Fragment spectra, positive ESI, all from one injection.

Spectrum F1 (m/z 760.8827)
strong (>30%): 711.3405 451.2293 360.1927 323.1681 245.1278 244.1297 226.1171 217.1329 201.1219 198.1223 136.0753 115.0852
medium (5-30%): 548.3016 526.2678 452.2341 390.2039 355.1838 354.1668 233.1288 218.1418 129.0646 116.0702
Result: By mass alone: 116.0702 C5H10NO2+, 115.0852 C5H11N2O+. No formula scored well. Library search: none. Observed at 258 s.

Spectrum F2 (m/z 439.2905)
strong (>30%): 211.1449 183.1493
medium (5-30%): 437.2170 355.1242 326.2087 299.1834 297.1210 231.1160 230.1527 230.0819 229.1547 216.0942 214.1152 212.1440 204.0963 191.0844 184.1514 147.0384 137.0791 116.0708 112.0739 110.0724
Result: Likely formula C22H38N4O5 ([M+H]+, ion C22H39N4O5+). Likely class: Polypeptides. This scan alone may not settle the call. Confidence 0.88. Observed at 239 s.
Peak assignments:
116.0708 = C5H10NO2+
183.1493 = C10H19N2O+
191.0844 = C15H11+
204.0963 = C7H14N3O4+
211.1449 = C11H19N2O2+
212.1440 = C15H18N+
216.0942 = C17H12+•
229.1547 = C11H21N2O3+
230.0819 = C13H12NO3+
230.1527 = C15H20NO+
231.1160 = C18H15+

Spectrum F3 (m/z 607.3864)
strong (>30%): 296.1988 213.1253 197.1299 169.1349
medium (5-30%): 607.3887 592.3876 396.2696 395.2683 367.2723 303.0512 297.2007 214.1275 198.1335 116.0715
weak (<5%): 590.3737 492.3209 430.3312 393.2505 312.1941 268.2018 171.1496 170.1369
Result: [M+H]+ of C30H50N6O7; a weak lead is CC(C)C(NC(=O)C1CCCN1)C(=O)NC(C(=O)NC(C(=O)N1CCCC1C(=O)N1CCCC1C(=O)O)C(C)C)C(C)C or something close to it. Likely class: Polypeptides. Confidence 0.63. Observed at 245 s.
Structure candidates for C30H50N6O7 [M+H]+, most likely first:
0.63 CC(C)C(NC(=O)C1CCCN1)C(=O)NC(C(=O)NC(C(=O)N1CCCC1C(=O)N1CCCC1C(=O)O)C(C)C)C(C)C
0.04 CC(C)C(N)C(=O)N1CCCC1C(=O)NC(C(=O)NC(C(=O)N1CCCC1C(=O)N1CCCC1C(=O)O)C(C)C)C(C)C (in silico)
0.33 none of these
Peak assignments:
116.0715 = C5H10NO2+
213.1253 = C13H15N3+•
312.1941 = C20H26NO2+
395.2683 = C25H35N2O2+

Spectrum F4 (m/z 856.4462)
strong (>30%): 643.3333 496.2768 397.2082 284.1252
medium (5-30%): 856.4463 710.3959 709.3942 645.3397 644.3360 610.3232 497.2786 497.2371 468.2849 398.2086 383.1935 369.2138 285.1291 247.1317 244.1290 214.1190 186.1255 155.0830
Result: Likely formula C37H61N9O14 ([M+H]+, ion C37H62N9O14+). Likely class: Carboxylic acids and derivatives. Confidence 0.82. Observed at 216 s.
Structure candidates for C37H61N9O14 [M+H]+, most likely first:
0.07 CCC(C)C(NC(=O)C(CCC(=O)O)NC(=O)CNC(=O)C1CCCN1C(=O)C(NC(=O)C(N)CC(N)=O)C(C)C)C(=O)NC(C(=O)NC(CCC(=O)O)C(=O)O)C(C)C (in silico)
0.04 CC(C)CC(NC(=O)C(CCC(=O)O)NC(=O)CNC(=O)C1CCCN1C(=O)C(NC(=O)C(N)CC(N)=O)C(C)C)C(=O)NC(C(=O)NC(CCC(=O)O)C(=O)O)C(C)C (in silico)
0.89 none of these
Peak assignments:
214.1190 = C9H16N3O3+
247.1317 = C15H19O3+
856.4463 = C37H62N9O14+ precursor

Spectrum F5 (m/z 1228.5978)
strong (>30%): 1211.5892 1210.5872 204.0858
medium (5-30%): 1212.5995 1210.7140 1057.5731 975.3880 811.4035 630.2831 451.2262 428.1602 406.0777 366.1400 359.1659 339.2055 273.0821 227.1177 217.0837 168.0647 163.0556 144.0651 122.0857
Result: Likely formula C56H93NO28 ([M+H]+, ion C56H94NO28+). Likely class: Steroids and steroid derivatives. This scan alone may not settle the call. Confidence 0.70. Observed at 228 s.
Peak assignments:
144.0651 = C6H10NO3+
168.0647 = C8H10NO3+
204.0858 = C8H14NO5+
273.0821 = C8H17O10+
339.2055 = C18H29NO5+•
366.1400 = C14H24NO10+
406.0777 = C18H16NO10+
451.2262 = C31H31O3+
975.3880 = C41H67O26+
1057.5731 = C50H89O23+
1210.5872 = C56H92NO27+ (loss of H2O)
1211.5892 = C56H93NO27+•

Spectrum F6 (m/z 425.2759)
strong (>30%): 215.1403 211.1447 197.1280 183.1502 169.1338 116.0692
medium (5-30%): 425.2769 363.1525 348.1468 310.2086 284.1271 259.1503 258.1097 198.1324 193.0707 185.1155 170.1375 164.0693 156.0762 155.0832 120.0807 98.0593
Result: Likely formula C21H36N4O5 ([M+H]+, ion C21H37N4O5+). This scan alone may not settle the call. Confidence 0.93. Observed at 222 s.
Structure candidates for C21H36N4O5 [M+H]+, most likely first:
0.13 CC(C)CC(N)C(=O)N1CCCC1C(=O)NC(C(=O)N1CCCC1C(=O)O)C(C)C (in silico)
0.04 CCC(C)C(N)C(=O)N1CCCC1C(=O)NC(C(=O)N1CCCC1C(=O)O)C(C)C (in silico)
0.83 none of these
Peak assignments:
98.0593 = C5H8NO+
120.0807 = C8H10N+
156.0762 = C6H10N3O2+
164.0693 = C9H10NO2+
169.1338 = C9H17N2O+
193.0707 = C8H9N4O2+
197.1280 = C10H17N2O2+
211.1447 = C11H19N2O2+
215.1403 = C13H17N3+•
258.1097 = C10H16N3O5+
425.2769 = C21H37N4O5+ precursor

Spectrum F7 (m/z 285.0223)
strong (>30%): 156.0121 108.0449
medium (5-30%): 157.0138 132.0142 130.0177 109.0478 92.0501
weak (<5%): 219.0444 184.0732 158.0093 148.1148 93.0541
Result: Likely Sulfachloropyridazine, Nc1ccc(S(=O)(=O)Nc2ccc(Cl)nn2)cc1 (C10H9ClN4O2S, [M+H]+). Confidence 0.90. Observed at 213 s.
Structure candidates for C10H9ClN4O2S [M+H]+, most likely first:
0.90 Sulfachloropyridazine, Nc1ccc(S(=O)(=O)Nc2ccc(Cl)nn2)cc1
0.04 Sulfaclozine, Nc1ccc(S(=O)(=O)Nc2cncc(Cl)n2)cc1
0.06 none of these
Peak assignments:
92.0501 = C6H6N+
108.0449 = C6H6NO+
156.0121 = C6H6NO2S+

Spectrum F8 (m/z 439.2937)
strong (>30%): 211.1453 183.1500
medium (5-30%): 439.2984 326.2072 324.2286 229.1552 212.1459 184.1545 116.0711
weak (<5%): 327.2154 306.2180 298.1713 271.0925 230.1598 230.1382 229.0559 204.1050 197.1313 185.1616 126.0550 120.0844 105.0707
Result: Likely formula C22H38N4O5 ([M+H]+, ion C22H39N4O5+). Likely class: Polypeptides. Confidence 0.92. Observed at 246 s.
Structure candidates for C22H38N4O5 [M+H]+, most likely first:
0.04 CCC(C)C(N)C(=O)N1CCCC1C(=O)NC(CC(C)C)C(=O)N1CCCC1C(=O)O (in silico)
0.04 CC(C)CC(N)C(=O)N1CCCC1C(=O)NC(CC(C)C)C(=O)N1CCCC1C(=O)O (in silico)
0.03 CCC(C)C(N)C(=O)N1CCCC1C(=O)NC(C(=O)N1CCCC1C(=O)O)C(C)CC (in silico)
0.89 none of these
Peak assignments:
116.0711 = C5H10NO2+
183.1500 = C10H19N2O+
197.1313 = C15H17+
229.1552 = C11H21N2O3+
324.2286 = C17H30N3O3+
326.2072 = C16H28N3O4+

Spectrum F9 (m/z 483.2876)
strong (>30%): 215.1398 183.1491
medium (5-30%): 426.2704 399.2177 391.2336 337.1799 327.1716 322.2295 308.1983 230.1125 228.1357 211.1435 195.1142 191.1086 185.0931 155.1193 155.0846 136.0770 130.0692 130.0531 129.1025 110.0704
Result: By mass alone: 129.1025 C6H13N2O+, 110.0704 C5H8N3+. No formula scored well. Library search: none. Observed at 254 s.

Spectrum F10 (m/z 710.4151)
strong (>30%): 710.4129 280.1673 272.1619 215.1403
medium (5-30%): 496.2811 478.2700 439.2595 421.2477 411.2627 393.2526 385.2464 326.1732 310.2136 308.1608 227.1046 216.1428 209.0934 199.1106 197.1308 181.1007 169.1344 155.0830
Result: [M+H]+ of C33H55N7O10; a weak lead is CC(C)CC(NC(=O)C(NC(=O)C1CCCN1C(=O)C(N)CCC(=O)O)C(C)C)C(=O)NCC(=O)N1CCCC1C(=O)NC(C(=O)O)C(C)C or something close to it. Likely class: Polypeptides. Confidence 0.66. Observed at 245 s.
Structure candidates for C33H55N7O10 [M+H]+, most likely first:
0.66 CC(C)CC(NC(=O)C(NC(=O)C1CCCN1C(=O)C(N)CCC(=O)O)C(C)C)C(=O)NCC(=O)N1CCCC1C(=O)NC(C(=O)O)C(C)C
0.34 none of these
Peak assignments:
169.1344 = C9H17N2O+
181.1007 = C14H13+
197.1308 = C15H17+
199.1106 = C14H15O+
209.0934 = C13H11N3+•
215.1403 = C13H17N3+•
393.2526 = C25H33N2O2+
411.2627 = C25H35N2O3+
421.2477 = C23H35NO6+•
710.4129 = C33H56N7O10+ precursor

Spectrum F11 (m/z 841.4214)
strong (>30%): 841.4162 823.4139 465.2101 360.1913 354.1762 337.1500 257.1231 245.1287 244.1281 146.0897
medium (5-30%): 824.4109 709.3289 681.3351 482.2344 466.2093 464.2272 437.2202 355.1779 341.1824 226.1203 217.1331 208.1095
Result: Neutral losses: H2O to 823.4139. No formula scored well. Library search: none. Observed at 217 s.

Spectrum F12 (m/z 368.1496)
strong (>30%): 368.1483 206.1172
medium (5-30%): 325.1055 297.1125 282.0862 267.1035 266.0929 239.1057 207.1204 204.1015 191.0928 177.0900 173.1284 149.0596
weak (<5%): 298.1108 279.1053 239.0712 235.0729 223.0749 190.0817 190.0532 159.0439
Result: Likely formula C21H21NO5 ([M+H]+, ion C21H22NO5+). Confidence 0.78. Observed at 237 s.
Peak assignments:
149.0596 = C9H9O2+
159.0439 = C10H7O2+
177.0900 = C11H13O2+
204.1015 = C12H14NO2+
206.1172 = C12H16NO2+
239.1057 = C16H15O2+
297.1125 = C18H17O4+ (loss of C3H5NO)
325.1055 = C19H17O5+ (loss of C2H5N)
368.1483 = C21H22NO5+ precursor

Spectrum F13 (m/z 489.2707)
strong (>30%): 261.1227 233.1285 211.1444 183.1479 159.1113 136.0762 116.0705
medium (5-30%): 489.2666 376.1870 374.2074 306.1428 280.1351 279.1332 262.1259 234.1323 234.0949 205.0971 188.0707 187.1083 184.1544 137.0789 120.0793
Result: [M+H]+ of C25H36N4O6; a weak lead is CC(C)CC(N)C(=O)N1CCCC1C(=O)NC(Cc1ccc(O)cc1)C(=O)N1CCCC1C(=O)O or something close to it. Likely class: Polypeptides. Confidence 0.52. Observed at 221 s.
Structure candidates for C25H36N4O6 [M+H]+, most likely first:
0.34 CC(C)CC(N)C(=O)N1CCCC1C(=O)NC(Cc1ccc(O)cc1)C(=O)N1CCCC1C(=O)O
0.06 CCC(C)C(N)C(=O)N1CCCC1C(=O)NC(Cc1ccc(O)cc1)C(=O)N1CCCC1C(=O)O (in silico)
0.60 none of these
Peak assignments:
116.0705 = C5H10NO2+
120.0793 = C8H10N+
136.0762 = C8H10NO+
159.1113 = C7H15N2O2+
183.1479 = C10H19N2O+
187.1083 = C8H15N2O3+
188.0707 = C11H10NO2+
205.0971 = C11H13N2O2+
211.1444 = C11H19N2O2+
233.1285 = C13H17N2O2+
261.1227 = C14H17N2O3+
279.1332 = C14H19N2O4+
306.1428 = C15H20N3O4+
374.2074 = C20H28N3O4+
376.1870 = C19H26N3O5+
489.2666 = C25H37N4O6+ precursor

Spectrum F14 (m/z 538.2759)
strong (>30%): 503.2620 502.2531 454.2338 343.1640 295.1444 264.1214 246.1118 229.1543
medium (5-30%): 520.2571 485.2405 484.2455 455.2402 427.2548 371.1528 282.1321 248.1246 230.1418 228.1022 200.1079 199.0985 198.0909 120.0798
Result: Ion formula probably C26H40N3O9+. Confidence 0.57. Observed at 239 s.
Structure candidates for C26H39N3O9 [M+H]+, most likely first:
0.06 CC(C)CC(NC(=O)C1CCCN1C(=O)C(Cc1ccccc1)NCC(=O)C(O)C(O)C(O)CO)C(=O)O (in silico)
0.06 CCC(C)C(NC(=O)C1CCCN1C(=O)C(Cc1ccccc1)NCC(=O)C(O)C(O)C(O)CO)C(=O)O (in silico)
0.88 none of these
Peak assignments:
120.0798 = C8H10N+
198.0909 = C13H12NO+
199.0985 = C13H13NO+•
200.1079 = C13H14NO+
228.1022 = C14H14NO2+
229.1543 = C11H21N2O3+
230.1418 = C14H18N2O+•
246.1118 = C14H16NO3+
248.1246 = C9H18N3O5+
264.1214 = C14H18NO4+
282.1321 = C14H20NO5+
295.1444 = C18H19N2O2+
343.1640 = C19H23N2O4+
427.2548 = C22H37NO7+•
454.2338 = C25H32N3O5+ (loss of CH8O4)
484.2455 = C26H34N3O6+ (loss of 3 H2O)
502.2531 = C26H36N3O7+ (loss of 2 H2O)
503.2620 = C26H37N3O7+•

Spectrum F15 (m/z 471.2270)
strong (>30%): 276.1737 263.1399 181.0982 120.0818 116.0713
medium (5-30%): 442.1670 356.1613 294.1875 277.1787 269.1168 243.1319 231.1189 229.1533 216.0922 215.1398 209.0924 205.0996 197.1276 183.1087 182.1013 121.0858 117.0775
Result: Likely formula C24H30N4O6 ([M+H]+, ion C24H31N4O6+). Observed at 245 s.

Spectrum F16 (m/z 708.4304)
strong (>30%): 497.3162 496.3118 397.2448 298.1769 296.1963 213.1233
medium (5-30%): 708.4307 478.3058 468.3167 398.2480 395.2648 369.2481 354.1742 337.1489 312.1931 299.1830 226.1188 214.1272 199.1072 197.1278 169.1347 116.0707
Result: [M+H]+ of C34H57N7O9; probably CC(C)C(NC(=O)C(NC(=O)C1CCCN1C(=O)C(N)C(C)O)C(C)C)C(=O)NC(C(=O)N1CCCC1C(=O)N1CCCC1C(=O)O)C(C)C or a near isomer. Likely class: Polypeptides. Confidence 0.78. Observed at 221 s.
Structure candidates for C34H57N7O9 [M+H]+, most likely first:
0.78 CC(C)C(NC(=O)C(NC(=O)C1CCCN1C(=O)C(N)C(C)O)C(C)C)C(=O)NC(C(=O)N1CCCC1C(=O)N1CCCC1C(=O)O)C(C)C
0.22 none of these
Peak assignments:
116.0707 = C5H10NO2+
197.1278 = C10H17N2O2+
199.1072 = C9H15N2O3+
213.1233 = C10H17N2O3+
226.1188 = C10H16N3O3+
296.1963 = C15H26N3O3+
496.3118 = C24H42N5O6+
708.4307 = C34H58N7O9+ precursor

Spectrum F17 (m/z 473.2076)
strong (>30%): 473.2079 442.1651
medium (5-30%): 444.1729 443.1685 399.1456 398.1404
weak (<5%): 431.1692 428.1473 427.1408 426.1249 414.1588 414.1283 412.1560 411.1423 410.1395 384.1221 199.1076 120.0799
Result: Neutral losses: CH5N to 442.1651. Formula candidates: C28H29N2O5+ 0.34. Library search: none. Observed at 233 s.

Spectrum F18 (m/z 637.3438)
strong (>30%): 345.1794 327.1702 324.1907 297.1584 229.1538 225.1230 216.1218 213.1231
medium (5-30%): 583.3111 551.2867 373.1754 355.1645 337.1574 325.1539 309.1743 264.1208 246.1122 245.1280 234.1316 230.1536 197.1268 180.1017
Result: Neutral losses: 3 H2O to 583.3111. No formula scored well. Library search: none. Observed at 261 s.

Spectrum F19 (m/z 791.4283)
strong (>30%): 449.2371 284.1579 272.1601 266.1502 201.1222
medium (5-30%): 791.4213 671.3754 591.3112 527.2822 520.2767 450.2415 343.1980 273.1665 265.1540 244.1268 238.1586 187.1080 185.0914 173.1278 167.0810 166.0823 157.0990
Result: [M+H]+ of C37H58N8O11; a weak lead is CC(NC(=O)C(NC(=O)C(N)C(C)O)C(C)C)C(=O)NC(C)C(=O)N1CCCC1C(=O)NC(CO)C(=O)NC(C(=O)NC(Cc1ccccc1)C(=O)O)C(C)C or something close to it. Likely class: Polypeptides. Confidence 0.52. Observed at 256 s.
Structure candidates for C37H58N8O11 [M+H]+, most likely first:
0.39 CC(NC(=O)C(NC(=O)C(N)C(C)O)C(C)C)C(=O)NC(C)C(=O)N1CCCC1C(=O)NC(CO)C(=O)NC(C(=O)NC(Cc1ccccc1)C(=O)O)C(C)C
0.61 none of these
Peak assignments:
167.0810 = C8H11N2O2+
173.1278 = C8H17N2O2+
185.0914 = C8H13N2O3+
187.1080 = C8H15N2O3+
201.1222 = C9H17N2O3+
238.1586 = C17H20N+
265.1540 = C14H21N2O3+
266.1502 = C13H20N3O3+
273.1665 = C10H21N6O3+
791.4213 = C37H59N8O11+ precursor

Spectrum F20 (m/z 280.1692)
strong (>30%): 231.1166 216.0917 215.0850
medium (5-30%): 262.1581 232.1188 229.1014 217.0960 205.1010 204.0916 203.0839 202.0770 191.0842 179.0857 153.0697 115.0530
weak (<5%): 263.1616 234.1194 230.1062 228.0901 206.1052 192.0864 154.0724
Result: [M+H]+ of C19H21NO; best candidate, uncertain: E-10-Hydroxynortriptyline, CNCCC=C1c2ccccc2CC(O)c2ccccc21. Likely class: Dibenzocycloheptenes. Confidence 0.51. Observed at 261 s.
Structure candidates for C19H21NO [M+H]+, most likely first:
0.51 E-10-Hydroxynortriptyline, CNCCC=C1c2ccccc2CC(O)c2ccccc21
0.49 none of these
Peak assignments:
115.0530 = C9H7+
153.0697 = C12H9+
179.0857 = C14H11+
191.0842 = C15H11+ (loss of C4H11NO)
203.0839 = C16H11+ (loss of C3H11NO)
205.1010 = C16H13+ (loss of C3H9NO)
216.0917 = C17H12+•
231.1166 = C18H15+ (loss of CH7NO)
262.1581 = C19H20N+ (loss of H2O)

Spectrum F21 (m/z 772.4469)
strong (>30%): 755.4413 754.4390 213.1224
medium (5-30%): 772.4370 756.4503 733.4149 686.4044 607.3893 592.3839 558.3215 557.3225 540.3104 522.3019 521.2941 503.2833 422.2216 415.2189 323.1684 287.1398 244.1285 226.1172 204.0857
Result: Ion formula probably C39H66NO14+. Confidence 0.53. Observed at 228 s.
Peak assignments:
204.0857 = C8H14NO5+
323.1684 = C14H27O8+
422.2216 = C30H30O2+•
503.2833 = C25H43O10+
521.2941 = C25H45O11+
592.3839 = C33H54NO8+
686.4044 = C35H60NO12+ (loss of C4H6O2)
754.4390 = C39H64NO13+ (loss of H2O)
772.4370 = C39H66NO14+ precursor

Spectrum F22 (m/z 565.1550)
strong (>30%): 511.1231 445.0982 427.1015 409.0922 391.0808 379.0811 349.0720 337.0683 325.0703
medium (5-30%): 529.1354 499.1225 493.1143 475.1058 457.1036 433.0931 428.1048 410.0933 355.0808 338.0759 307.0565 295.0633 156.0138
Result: The ion is C26H29O14+. Likely class: Flavonoids. Confidence 1.00. Observed at 221 s.
Peak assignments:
295.0633 = C10H15O10+
325.0703 = C18H13O6+
337.0683 = C19H13O6+
338.0759 = C19H14O6+•
355.0808 = C19H15O7+
427.1015 = C22H19O9+
433.0931 = C24H17O8+
445.0982 = C18H21O13+
475.1058 = C19H23O14+ (loss of C7H6)
493.1143 = C26H21O10+ (loss of H8O4)
499.1225 = C25H23O11+ (loss of CH6O3)
511.1231 = C26H23O11+ (loss of 3 H2O)
529.1354 = C26H25O12+ (loss of 2 H2O)

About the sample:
Listed for the study as a whole: Homo sapiens, Rattus norvegicus
MS platform: maXis
Preparation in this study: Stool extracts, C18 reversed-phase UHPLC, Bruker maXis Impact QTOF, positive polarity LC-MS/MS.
Material: stool
Method: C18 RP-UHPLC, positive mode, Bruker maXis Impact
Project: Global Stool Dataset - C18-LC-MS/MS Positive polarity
